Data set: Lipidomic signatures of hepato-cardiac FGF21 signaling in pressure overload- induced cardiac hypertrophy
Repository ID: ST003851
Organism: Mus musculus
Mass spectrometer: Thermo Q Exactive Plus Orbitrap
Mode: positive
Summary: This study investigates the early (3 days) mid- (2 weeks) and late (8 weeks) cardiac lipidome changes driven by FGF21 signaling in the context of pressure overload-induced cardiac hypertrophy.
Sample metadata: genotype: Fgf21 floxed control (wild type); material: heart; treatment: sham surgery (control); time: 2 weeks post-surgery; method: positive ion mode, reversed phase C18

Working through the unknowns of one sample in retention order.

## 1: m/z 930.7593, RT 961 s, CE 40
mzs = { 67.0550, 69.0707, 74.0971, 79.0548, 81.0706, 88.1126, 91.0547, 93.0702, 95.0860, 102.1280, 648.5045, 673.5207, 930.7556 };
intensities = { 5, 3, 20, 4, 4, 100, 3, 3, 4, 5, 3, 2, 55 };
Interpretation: Ion formula probably C59H102NaO6+. The selected precursor is its M+1 isotope peak. The spectrum may be mixed.

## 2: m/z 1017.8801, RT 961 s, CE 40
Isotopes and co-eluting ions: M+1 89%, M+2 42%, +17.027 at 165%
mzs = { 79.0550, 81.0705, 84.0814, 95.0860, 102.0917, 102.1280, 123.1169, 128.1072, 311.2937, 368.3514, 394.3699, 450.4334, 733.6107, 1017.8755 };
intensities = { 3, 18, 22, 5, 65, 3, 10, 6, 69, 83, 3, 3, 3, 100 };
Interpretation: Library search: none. No confident formula. By mass alone: 123.1169 C9H15+, 95.0860 C7H11+, 84.0814 C5H10N+, 81.0705 C6H9+.

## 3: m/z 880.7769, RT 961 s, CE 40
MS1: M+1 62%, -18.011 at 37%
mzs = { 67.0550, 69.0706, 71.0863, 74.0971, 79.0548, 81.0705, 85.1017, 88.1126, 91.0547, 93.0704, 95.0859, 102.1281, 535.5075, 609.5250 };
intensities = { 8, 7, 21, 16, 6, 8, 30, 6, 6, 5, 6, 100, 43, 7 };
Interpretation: Fragments: 535.5075 C35H67O3+, 85.1017 C6H13+. Ion formula probably C57H102NO5+.

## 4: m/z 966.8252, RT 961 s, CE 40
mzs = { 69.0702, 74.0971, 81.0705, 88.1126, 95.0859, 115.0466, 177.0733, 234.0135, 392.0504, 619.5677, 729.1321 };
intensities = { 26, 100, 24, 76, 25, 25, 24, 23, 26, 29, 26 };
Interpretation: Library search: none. No confident formula. By mass alone: 95.0859 C7H11+, 88.1126 C5H14N+, 81.0705 C6H9+, 74.0971 C4H12N+, 69.0702 C5H9+. The spectrum may be mixed.

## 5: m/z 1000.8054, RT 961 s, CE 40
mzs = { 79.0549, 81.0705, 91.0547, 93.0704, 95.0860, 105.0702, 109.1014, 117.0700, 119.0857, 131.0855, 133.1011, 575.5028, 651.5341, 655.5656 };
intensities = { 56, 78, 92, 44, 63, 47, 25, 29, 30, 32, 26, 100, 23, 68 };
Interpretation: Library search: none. No confident formula. By mass alone: 131.0855 C10H11+, 119.0857 C9H11+, 105.0702 C8H9+, 95.0860 C7H11+, 93.0704 C7H9+, 91.0547 C7H7+, 81.0705 C6H9+, 79.0549 C6H7+. The spectrum may be mixed.

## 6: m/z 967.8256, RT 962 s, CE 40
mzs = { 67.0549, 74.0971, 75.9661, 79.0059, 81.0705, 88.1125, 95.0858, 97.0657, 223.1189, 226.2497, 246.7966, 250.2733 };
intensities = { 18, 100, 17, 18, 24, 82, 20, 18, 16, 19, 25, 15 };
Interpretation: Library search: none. No confident formula. By mass alone: 97.0657 C6H9O+, 95.0858 C7H11+, 88.1125 C5H14N+, 81.0705 C6H9+, 74.0971 C4H12N+, 67.0549 C5H7+. The spectrum may be mixed.

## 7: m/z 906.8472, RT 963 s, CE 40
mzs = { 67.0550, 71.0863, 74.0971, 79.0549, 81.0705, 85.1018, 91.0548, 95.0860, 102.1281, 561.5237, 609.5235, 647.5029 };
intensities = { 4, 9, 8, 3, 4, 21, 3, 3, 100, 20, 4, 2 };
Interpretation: Assigned ions: 561.5237 C37H69O3+, 85.1018 C6H13+, 71.0863 C5H11+, 67.0550 C5H7+. Ion formula probably C57H112NO6+. Class: Glycerolipids. The spectrum may be mixed.

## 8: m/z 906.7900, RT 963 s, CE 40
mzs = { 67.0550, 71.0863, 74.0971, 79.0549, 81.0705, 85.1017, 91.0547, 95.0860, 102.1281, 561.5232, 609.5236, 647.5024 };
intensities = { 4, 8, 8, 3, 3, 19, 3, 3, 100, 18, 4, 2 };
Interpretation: Fragment formulas: 561.5232 C37H69O3+, 85.1017 C6H13+, 71.0863 C5H11+. Ion formula probably C59H104NO5+. The spectrum may be mixed.

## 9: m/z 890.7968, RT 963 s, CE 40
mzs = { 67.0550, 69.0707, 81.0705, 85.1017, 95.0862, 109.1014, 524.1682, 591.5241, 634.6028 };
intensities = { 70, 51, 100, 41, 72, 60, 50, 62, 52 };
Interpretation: Composition C56H106NO6+; not identified further. Class: Glycerolipids. The selected precursor is its M+2 isotope peak. The spectrum may be mixed.

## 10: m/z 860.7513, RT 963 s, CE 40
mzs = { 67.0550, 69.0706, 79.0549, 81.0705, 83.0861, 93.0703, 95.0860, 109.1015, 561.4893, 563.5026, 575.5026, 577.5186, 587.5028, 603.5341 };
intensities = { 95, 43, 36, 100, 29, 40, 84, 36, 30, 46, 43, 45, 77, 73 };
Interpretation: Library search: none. No confident formula. By mass alone: 109.1015 C8H13+, 95.0860 C7H11+, 93.0703 C7H9+, 83.0861 C6H11+, 81.0705 C6H9+, 79.0549 C6H7+, 69.0706 C5H9+, 67.0550 C5H7+. The spectrum may be mixed.

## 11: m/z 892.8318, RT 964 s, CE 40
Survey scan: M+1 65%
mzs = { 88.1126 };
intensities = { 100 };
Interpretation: Ion formula probably C56H110NO6+. A better scan would help confirm this.

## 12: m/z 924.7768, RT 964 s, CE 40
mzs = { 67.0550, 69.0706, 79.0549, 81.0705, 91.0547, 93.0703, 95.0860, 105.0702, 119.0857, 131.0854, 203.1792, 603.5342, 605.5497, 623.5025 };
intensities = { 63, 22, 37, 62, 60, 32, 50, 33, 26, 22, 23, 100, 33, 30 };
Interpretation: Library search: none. No confident formula. By mass alone: 119.0857 C9H11+, 105.0702 C8H9+, 95.0860 C7H11+, 93.0703 C7H9+, 91.0547 C7H7+, 81.0705 C6H9+, 79.0549 C6H7+, 67.0550 C5H7+. The spectrum may be mixed.

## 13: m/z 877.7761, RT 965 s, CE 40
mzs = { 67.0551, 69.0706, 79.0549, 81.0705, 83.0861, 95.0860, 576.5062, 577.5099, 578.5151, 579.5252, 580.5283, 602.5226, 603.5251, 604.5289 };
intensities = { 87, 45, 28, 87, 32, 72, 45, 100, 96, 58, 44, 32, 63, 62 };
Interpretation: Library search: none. No confident formula. By mass alone: 95.0860 C7H11+, 83.0861 C6H11+, 81.0705 C6H9+, 79.0549 C6H7+, 69.0706 C5H9+, 67.0551 C5H7+. The spectrum may be mixed.

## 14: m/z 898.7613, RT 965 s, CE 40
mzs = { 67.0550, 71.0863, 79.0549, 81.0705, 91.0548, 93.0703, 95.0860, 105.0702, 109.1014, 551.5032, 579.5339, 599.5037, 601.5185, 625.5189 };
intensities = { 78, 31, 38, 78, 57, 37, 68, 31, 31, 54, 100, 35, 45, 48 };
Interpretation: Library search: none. No confident formula. By mass alone: 105.0702 C8H9+, 95.0860 C7H11+, 93.0703 C7H9+, 91.0548 C7H7+, 81.0705 C6H9+, 79.0549 C6H7+, 71.0863 C5H11+, 67.0550 C5H7+. The spectrum may be mixed.

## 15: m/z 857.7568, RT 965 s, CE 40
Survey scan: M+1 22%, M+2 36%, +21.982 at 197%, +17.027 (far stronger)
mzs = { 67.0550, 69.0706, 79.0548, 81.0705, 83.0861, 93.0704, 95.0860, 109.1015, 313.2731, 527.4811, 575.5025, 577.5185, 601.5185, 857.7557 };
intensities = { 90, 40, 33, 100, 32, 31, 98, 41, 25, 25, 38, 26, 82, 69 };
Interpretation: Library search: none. No confident formula. By mass alone: 109.1015 C8H13+, 95.0860 C7H11+, 93.0704 C7H9+, 83.0861 C6H11+, 81.0705 C6H9+, 79.0548 C6H7+, 69.0706 C5H9+, 67.0550 C5H7+.

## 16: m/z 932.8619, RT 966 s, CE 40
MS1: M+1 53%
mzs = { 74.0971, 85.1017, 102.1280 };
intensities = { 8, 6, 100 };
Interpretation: Ion formula probably C59H114NO6+.

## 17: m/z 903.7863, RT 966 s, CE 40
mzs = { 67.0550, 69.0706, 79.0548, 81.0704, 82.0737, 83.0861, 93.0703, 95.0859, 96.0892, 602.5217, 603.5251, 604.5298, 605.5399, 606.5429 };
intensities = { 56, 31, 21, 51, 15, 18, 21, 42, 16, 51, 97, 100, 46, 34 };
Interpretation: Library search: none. No confident formula. By mass alone: 95.0859 C7H11+, 93.0703 C7H9+, 83.0861 C6H11+, 81.0704 C6H9+, 79.0548 C6H7+, 69.0706 C5H9+, 67.0550 C5H7+. The spectrum may be mixed.

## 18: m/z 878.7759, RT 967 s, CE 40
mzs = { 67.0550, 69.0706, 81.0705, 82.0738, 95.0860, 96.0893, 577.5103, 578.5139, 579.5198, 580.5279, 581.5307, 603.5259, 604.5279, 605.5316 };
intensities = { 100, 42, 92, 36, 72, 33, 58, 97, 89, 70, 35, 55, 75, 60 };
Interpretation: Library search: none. No confident formula. By mass alone: 95.0860 C7H11+, 81.0705 C6H9+, 69.0706 C5H9+, 67.0550 C5H7+. The spectrum may be mixed.

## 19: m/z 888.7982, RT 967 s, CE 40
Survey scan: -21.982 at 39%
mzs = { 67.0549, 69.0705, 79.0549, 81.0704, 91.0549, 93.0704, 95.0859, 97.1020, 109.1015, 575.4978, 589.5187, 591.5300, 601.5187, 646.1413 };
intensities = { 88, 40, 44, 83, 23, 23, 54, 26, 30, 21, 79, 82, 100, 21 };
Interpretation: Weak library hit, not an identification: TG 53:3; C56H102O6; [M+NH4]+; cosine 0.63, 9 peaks. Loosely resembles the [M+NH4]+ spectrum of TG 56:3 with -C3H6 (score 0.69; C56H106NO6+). No confident formula. By mass alone: 109.1015 C8H13+, 97.1020 C7H13+, 95.0859 C7H11+, 91.0549 C7H7+, 81.0704 C6H9+, 79.0549 C6H7+, 69.0705 C5H9+, 67.0549 C5H7+.

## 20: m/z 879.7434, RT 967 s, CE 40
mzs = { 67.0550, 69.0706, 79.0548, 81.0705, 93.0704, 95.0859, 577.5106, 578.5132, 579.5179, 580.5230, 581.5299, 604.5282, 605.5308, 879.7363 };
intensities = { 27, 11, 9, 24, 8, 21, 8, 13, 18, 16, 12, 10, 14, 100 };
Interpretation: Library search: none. No confident formula. By mass alone: 95.0859 C7H11+, 93.0704 C7H9+, 81.0705 C6H9+, 79.0548 C6H7+, 69.0706 C5H9+, 67.0550 C5H7+. The spectrum may be mixed.

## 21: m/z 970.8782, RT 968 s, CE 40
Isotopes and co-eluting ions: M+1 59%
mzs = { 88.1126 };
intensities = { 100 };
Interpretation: Ion formula probably C62H116NO6+. A better scan would help confirm this.

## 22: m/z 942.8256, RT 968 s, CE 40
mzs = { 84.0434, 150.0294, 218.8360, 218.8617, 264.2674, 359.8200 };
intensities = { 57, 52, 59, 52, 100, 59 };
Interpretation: Ion formula probably C60H110NO6+. The selected precursor is its M+2 isotope peak. The spectrum may be mixed.

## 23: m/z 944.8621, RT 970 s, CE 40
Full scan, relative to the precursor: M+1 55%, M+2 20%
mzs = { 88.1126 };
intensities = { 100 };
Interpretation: Ion formula probably C60H114NO6+. A better scan would help confirm this.

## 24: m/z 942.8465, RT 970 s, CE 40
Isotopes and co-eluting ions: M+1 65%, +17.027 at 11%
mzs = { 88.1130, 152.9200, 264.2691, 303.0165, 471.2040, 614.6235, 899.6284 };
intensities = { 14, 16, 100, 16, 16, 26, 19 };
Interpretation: Ion formula probably C60H112NO6+. A better scan would help confirm this.

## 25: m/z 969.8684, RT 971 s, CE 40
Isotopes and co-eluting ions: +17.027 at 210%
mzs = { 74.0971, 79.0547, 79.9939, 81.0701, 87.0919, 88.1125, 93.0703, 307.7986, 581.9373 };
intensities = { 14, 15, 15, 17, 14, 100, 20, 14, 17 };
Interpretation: Composition C62H114NO6+; not identified further. Class: Glycerolipids. The selected precursor is its M+1 isotope peak.

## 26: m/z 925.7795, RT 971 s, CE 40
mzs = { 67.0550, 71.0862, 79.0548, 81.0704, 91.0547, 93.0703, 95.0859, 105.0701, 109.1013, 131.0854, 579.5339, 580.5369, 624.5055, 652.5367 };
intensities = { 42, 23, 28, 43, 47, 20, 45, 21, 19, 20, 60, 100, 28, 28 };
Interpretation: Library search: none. No confident formula. By mass alone: 131.0854 C10H11+, 105.0701 C8H9+, 95.0859 C7H11+, 91.0547 C7H7+, 81.0704 C6H9+, 79.0548 C6H7+, 71.0862 C5H11+, 67.0550 C5H7+. The spectrum may be mixed.

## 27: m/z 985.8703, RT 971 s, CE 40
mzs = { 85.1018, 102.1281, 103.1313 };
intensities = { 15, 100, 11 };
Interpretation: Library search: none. No confident formula. By mass alone: 102.1281 C6H16N+, 85.1018 C6H13+. The spectrum may be mixed.

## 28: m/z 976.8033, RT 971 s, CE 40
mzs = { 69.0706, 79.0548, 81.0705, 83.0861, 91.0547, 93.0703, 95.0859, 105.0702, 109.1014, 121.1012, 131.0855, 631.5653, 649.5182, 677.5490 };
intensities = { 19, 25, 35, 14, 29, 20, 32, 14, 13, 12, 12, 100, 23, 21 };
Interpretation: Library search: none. No confident formula. By mass alone: 105.0702 C8H9+, 95.0859 C7H11+, 93.0703 C7H9+, 91.0547 C7H7+, 83.0861 C6H11+, 81.0705 C6H9+, 79.0548 C6H7+, 69.0706 C5H9+. The spectrum may be mixed.

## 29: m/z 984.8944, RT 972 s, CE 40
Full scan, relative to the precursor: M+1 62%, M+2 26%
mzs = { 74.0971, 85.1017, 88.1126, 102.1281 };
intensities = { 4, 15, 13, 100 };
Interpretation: Ion formula probably C63H118NO6+.
